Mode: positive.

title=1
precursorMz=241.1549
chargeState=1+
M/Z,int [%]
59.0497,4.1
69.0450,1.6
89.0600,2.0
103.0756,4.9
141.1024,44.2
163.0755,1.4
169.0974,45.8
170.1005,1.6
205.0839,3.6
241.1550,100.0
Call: C12H21N2O3+; most likely C12H20N2O3 as [M+H]+. No structure assigned. Estimated probability 0.72. Observed at 1.8 min.
Assigned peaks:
- 241.1550 C12H21N2O3+ precursor
- 169.0974 C8H13N2O2+ loss of C4H8O
- 141.1024 C7H13N2O+
- 103.0756 C5H11O2+
- 59.0497 C3H7O+

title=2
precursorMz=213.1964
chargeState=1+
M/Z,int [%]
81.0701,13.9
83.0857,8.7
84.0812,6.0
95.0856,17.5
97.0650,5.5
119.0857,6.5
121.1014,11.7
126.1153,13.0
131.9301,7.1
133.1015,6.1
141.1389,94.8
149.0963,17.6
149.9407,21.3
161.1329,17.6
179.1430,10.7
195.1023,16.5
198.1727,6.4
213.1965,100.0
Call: Ion formula probably C12H25N2O+. Estimated probability 0.54. Observed at 2.0 min.
Assigned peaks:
- 213.1965 C12H25N2O+ precursor
- 141.1389 C8H17N2+ loss of C4H8O
- 121.1014 C9H13+ loss of C3H12N2O
- 97.0650 C6H9O+
- 95.0856 C7H11+
- 84.0812 C5H10N+
- 83.0857 C6H11+
- 81.0701 C6H9+

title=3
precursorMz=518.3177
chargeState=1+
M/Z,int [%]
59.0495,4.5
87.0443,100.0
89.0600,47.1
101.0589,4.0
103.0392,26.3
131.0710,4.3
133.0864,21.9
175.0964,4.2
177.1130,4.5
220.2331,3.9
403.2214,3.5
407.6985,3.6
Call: C22H48NO12+; most likely C22H44O12 as [M+NH4]+. No structure assigned. Class: Carboxylic acids and derivatives. Estimated probability 0.89. Observed at 2.3 min.
Ranked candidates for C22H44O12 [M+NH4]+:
- CCOC(=O)COCCOCCOCCOCCOCCOCCOCCOCCOCCO (in silico) 20%
- COC(=O)CCOCCOCCOCCOCCOCCOCCOCCOCCOCCO 3%
- not listed 77%
Assigned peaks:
- 177.1130 C8H17O4+
- 175.0964 C8H15O4+
- 133.0864 C6H13O3+
- 131.0710 C6H11O3+
- 103.0392 C4H7O3+
- 101.0589 C5H9O2+
- 89.0600 C4H9O2+
- 87.0443 C4H7O2+
- 59.0495 C3H7O+

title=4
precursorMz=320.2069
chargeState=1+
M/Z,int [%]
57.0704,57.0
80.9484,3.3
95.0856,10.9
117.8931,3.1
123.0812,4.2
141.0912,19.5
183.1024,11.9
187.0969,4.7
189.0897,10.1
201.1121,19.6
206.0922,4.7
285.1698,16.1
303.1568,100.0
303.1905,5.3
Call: C15H30NO6+; most likely C15H26O6 as [M+NH4]+. No structure assigned. Estimated probability 0.97. Observed at 3.6 min.
Assigned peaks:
- 285.1698 C15H25O5+ loss of H2O + NH3
- 201.1121 C10H17O4+
- 187.0969 C9H15O4+
- 141.0912 C8H13O2+
- 123.0812 C8H11O+
- 95.0856 C7H11+
- 57.0704 C4H9+

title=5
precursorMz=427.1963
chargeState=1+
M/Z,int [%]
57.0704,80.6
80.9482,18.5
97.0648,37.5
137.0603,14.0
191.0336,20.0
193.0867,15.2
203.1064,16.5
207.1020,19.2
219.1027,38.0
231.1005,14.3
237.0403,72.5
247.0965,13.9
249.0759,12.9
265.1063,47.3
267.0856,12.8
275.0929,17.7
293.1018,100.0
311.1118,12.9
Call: C21H31O9+; most likely C21H30O9 as [M+H]+. No structure assigned. Estimated probability 0.83. Observed at 4.1 min.
Assigned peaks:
- 311.1118 C15H19O7+
- 293.1018 C15H17O6+
- 267.0856 C13H15O6+
- 265.1063 C14H17O5+
- 249.0759 C13H13O5+
- 247.0965 C14H15O4+
- 237.0403 C11H9O6+
- 231.1005 C14H15O3+
- 219.1027 C13H15O3+
- 207.1020 C12H15O3+
- 203.1064 C13H15O2+
- 193.0867 C11H13O3+
- 191.0336 C10H7O4+
- 137.0603 C8H9O2+
- 97.0648 C6H9O+
- 57.0704 C4H9+

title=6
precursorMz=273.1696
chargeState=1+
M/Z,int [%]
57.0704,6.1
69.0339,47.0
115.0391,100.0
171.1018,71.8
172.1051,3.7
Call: Tentatively dibutyl oxolane-2,5-dicarboxylate, CCCCOC(=O)C1CCC(C(=O)OCCCC)O1 (C14H24O5, [M+H]+). Estimated probability 0.55. Observed at 4.1 min.
Ranked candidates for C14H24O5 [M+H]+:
- dibutyl oxolane-2,5-dicarboxylate, CCCCOC(=O)C1CCC(C(=O)OCCCC)O1 55%
- bis(2-methylpropyl) oxolane-2,5-dicarboxylate, CC(C)COC(=O)C1CCC(C(=O)OCC(C)C)O1 6%
- not listed 39%
Assigned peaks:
- 171.1018 C9H15O3+
- 115.0391 C5H7O3+
- 69.0339 C4H5O+
- 57.0704 C4H9+

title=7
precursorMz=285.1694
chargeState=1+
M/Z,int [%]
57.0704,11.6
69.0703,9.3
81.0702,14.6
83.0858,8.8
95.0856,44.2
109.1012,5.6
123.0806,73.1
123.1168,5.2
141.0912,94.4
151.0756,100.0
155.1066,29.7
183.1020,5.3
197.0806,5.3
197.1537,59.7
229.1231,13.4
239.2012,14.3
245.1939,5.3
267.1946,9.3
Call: C15H25O5+; most likely C15H24O5 as [M+H]+. No structure assigned. Estimated probability 0.83. Observed at 4.2 min.
Assigned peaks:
- 197.1537 C12H21O2+ loss of C3H4O3
- 197.0806 C10H13O4+ loss of C5H12O
- 183.1020 C10H15O3+
- 155.1066 C9H15O2+
- 151.0756 C9H11O2+
- 141.0912 C8H13O2+
- 123.1168 C9H15+
- 123.0806 C8H11O+
- 109.1012 C8H13+
- 95.0856 C7H11+
- 83.0858 C6H11+
- 81.0702 C6H9+
- 69.0703 C5H9+
- 57.0704 C4H9+

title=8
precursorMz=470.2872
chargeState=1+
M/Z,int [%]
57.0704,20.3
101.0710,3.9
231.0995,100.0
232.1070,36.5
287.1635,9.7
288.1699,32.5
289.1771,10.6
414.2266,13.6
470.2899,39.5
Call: Ion formula probably C26H41NNaO5+. Another ion of the same compound would help confirm this. Estimated probability 0.90. Observed at 4.4 min.
Assigned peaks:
- 470.2899 C26H41NNaO5+ precursor
- 414.2266 C22H33NNaO5+ loss of C4H8
- 289.1771 C16H26NaO3+
- 288.1699 C16H25NaO3+•
- 232.1070 C12H17NaO3+•
- 231.0995 C12H16NaO3+
- 57.0704 C4H9+

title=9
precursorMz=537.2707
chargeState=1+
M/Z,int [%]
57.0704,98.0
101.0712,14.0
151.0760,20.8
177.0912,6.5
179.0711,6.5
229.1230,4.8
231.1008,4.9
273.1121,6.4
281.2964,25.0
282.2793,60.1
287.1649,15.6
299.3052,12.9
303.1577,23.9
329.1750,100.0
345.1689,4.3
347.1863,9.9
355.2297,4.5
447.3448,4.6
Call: Ion formula probably C28H41O10+. Another ion of the same compound would help confirm this. Estimated probability 0.89. Observed at 4.6 min.
Assigned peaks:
- 355.2297 C23H31O3+
- 347.1863 C20H27O5+
- 345.1689 C20H25O5+
- 329.1750 C20H25O4+
- 303.1577 C18H23O4+
- 287.1649 C18H23O3+
- 273.1121 C16H17O4+
- 231.1008 C14H15O3+
- 229.1230 C15H17O2+
- 179.0711 C10H11O3+
- 177.0912 C11H13O2+
- 151.0760 C9H11O2+
- 57.0704 C4H9+

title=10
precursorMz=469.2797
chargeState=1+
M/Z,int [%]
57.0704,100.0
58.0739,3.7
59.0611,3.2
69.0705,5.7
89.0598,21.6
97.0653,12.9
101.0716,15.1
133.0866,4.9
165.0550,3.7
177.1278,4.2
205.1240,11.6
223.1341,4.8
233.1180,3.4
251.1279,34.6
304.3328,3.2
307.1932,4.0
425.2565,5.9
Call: Ion formula probably C25H41O8+. Another ion of the same compound would help confirm this. Estimated probability 0.89. Observed at 4.6 min.
Assigned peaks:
- 425.2565 C23H37O7+ loss of C2H4O
- 251.1279 C14H19O4+
- 223.1341 C13H19O3+
- 205.1240 C13H17O2+
- 177.1278 C12H17O+
- 133.0866 C6H13O3+
- 97.0653 C6H9O+
- 89.0598 C4H9O2+
- 69.0705 C5H9+
- 57.0704 C4H9+

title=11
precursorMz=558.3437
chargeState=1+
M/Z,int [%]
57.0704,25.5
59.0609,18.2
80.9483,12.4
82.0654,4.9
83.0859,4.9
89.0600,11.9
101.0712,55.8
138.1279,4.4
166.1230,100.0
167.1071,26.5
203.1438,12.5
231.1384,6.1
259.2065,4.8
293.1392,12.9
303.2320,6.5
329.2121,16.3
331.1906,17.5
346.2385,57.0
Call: Small ions: 101.0712 C4H9N2O+, 89.0600 C4H9O2+, 59.0609 C2H7N2+, 57.0704 C4H9+. Observed at 4.9 min.

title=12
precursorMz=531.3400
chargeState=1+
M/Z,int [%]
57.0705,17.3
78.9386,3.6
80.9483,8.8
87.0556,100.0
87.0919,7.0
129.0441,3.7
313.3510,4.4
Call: Small ions: 87.0919 C4H11N2+, 87.0556 C3H7N2O+, 57.0705 C4H9+. Observed at 5.0 min.

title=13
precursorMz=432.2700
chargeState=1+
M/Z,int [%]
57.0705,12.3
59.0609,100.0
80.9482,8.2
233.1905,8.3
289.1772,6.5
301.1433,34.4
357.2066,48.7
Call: Candidate ion formulas, none certain: C20H38N3O7+, score 0.12. Small ions: 59.0609 C2H7N2+, 57.0705 C4H9+. Observed at 5.1 min.

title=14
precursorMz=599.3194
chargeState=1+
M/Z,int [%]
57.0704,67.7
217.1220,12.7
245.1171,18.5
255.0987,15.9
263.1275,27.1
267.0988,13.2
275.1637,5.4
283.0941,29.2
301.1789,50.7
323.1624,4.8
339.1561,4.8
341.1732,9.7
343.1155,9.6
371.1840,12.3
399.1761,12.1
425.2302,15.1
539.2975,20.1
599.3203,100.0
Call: C32H48NaO9+; most likely C32H48O9 as [M+Na]+. No structure assigned. A better scan would help confirm this. Estimated probability 0.91. Observed at 5.1 min.
Assigned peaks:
- 599.3203 C32H48NaO9+ precursor
- 539.2975 C30H44NaO7+ loss of C2H4O2
- 399.1761 C21H28NaO6+
- 343.1155 C17H20NaO6+
- 339.1561 C19H24NaO4+
- 323.1624 C19H24NaO3+
- 283.0941 C15H16NaO4+
- 267.0988 C15H16NaO3+
- 255.0987 C14H16NaO3+
- 245.1171 C15H17O3+
- 217.1220 C14H17O2+
- 57.0704 C4H9+

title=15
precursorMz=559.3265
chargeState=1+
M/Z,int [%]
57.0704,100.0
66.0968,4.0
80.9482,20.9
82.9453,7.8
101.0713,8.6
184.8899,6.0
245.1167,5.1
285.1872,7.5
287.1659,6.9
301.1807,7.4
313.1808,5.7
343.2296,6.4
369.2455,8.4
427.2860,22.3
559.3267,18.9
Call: Ion formula probably C32H47O8+. Estimated probability 0.85. Observed at 5.1 min.
Assigned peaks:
- 559.3267 C32H47O8+ precursor
- 427.2860 C27H39O4+
- 343.2296 C22H31O3+
- 313.1808 C20H25O3+
- 301.1807 C19H25O3+
- 287.1659 C18H23O3+
- 285.1872 C19H25O2+
- 245.1167 C15H17O3+
- 57.0704 C4H9+

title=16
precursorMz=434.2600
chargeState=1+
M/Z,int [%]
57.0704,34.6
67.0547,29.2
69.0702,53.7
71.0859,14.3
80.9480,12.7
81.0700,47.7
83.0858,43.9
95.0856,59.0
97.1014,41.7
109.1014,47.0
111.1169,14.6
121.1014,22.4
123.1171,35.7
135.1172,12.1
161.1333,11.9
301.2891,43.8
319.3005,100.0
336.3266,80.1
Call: Small ions: 161.1333 C12H17+, 135.1172 C10H15+, 123.1171 C9H15+, 121.1014 C9H13+, 111.1169 C8H15+, 109.1014 C8H13+, 97.1014 C7H13+, 95.0856 C7H11+, 83.0858 C6H11+, 81.0700 C6H9+, 71.0859 C5H11+, 69.0702 C5H9+, 67.0547 C5H7+, 57.0704 C4H9+. Observed at 5.3 min.

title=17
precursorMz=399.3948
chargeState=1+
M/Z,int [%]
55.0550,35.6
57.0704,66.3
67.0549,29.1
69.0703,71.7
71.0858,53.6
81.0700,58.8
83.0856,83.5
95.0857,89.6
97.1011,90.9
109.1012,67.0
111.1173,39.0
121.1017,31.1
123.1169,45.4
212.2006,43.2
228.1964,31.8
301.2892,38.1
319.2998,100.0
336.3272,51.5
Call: Candidate ion formulas, none certain: C24H51N2O2+, score 0.39. Small ions: 123.1169 C9H15+, 121.1017 C9H13+, 111.1173 C8H15+, 109.1012 C8H13+, 97.1011 C7H13+, 95.0857 C7H11+, 83.0856 C6H11+, 81.0700 C6H9+, 71.0858 C5H11+, 69.0703 C5H9+, 67.0549 C5H7+, 57.0704 C4H9+, 55.0550 C4H7+. Observed at 5.5 min.

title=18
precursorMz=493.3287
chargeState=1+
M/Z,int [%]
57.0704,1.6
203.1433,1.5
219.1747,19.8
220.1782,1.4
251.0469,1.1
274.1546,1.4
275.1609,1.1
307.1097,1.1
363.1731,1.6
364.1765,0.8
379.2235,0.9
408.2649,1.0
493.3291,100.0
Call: Ion formula probably C30H46NaO4+. Estimated probability 0.68. Observed at 5.7 min.
Assigned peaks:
- 493.3291 C30H46NaO4+ precursor
- 379.2235 C23H32NaO3+
- 275.1609 C15H24NaO3+
- 219.1747 C15H23O+
- 203.1433 C14H19O+
- 57.0704 C4H9+

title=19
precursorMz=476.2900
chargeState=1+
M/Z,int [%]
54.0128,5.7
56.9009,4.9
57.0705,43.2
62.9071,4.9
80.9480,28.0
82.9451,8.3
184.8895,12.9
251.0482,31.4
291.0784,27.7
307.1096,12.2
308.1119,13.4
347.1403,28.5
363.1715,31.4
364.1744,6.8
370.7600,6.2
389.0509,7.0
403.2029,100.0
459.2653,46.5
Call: Candidate ion formulas, none certain: C27H43NO4P+, score 0.63; C29H38N3O3+, score 0.36. Under C27H43NO4P+: main product ions: 459.2653 C27H40O4P+, 403.2029 C23H32O4P+, 363.1715 C20H28O4P+, 347.1403 C19H24O4P+, 307.1096 C16H20O4P+, 291.0784 C15H16O4P+, 57.0705 C4H9+. Losses from the precursor: NH3 to 459.2653. Observed at 5.8 min.

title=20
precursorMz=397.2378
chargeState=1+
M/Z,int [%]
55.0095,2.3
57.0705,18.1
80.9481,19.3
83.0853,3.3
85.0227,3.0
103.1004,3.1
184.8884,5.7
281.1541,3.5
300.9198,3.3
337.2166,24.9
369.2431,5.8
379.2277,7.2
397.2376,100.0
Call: Ion formula probably C25H33O4+. Estimated probability 0.60. Observed at 5.8 min.
Assigned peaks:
- 397.2376 C25H33O4+ precursor
- 379.2277 C25H31O3+ loss of H2O
- 369.2431 C24H33O3+ loss of CO
- 337.2166 C23H29O2+ loss of C2H4O2
- 281.1541 C19H21O2+
- 83.0853 C6H11+
- 57.0705 C4H9+

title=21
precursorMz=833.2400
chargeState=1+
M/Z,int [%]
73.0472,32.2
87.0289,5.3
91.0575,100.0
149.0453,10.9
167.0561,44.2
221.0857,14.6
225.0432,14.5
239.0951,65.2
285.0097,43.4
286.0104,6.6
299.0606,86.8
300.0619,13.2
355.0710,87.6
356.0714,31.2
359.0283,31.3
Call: Likely siloxane background ion. Estimated probability 0.95. Observed at 6.0 min.

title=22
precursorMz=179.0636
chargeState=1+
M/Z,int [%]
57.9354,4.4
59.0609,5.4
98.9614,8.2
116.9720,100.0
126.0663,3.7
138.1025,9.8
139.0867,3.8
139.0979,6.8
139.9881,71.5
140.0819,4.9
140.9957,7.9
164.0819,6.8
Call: Likely inorganic or metal-containing ion. Estimated probability 0.80. Observed at 7.5 min.

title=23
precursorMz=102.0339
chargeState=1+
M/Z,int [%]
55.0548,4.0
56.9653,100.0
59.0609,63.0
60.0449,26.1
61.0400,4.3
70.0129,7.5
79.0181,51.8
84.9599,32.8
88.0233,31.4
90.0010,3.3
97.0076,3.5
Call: Unknown. Observed at 9.0 min.

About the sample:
Source given for the study: environmental samples
Mass spectrometer: Q Exactive
Study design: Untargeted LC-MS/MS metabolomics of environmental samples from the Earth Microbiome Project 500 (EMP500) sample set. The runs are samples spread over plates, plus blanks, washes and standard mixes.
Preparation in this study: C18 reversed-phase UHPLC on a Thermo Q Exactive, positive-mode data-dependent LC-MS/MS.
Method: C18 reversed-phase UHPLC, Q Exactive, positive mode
Title: EMP 500 Metabolomics
Keywords: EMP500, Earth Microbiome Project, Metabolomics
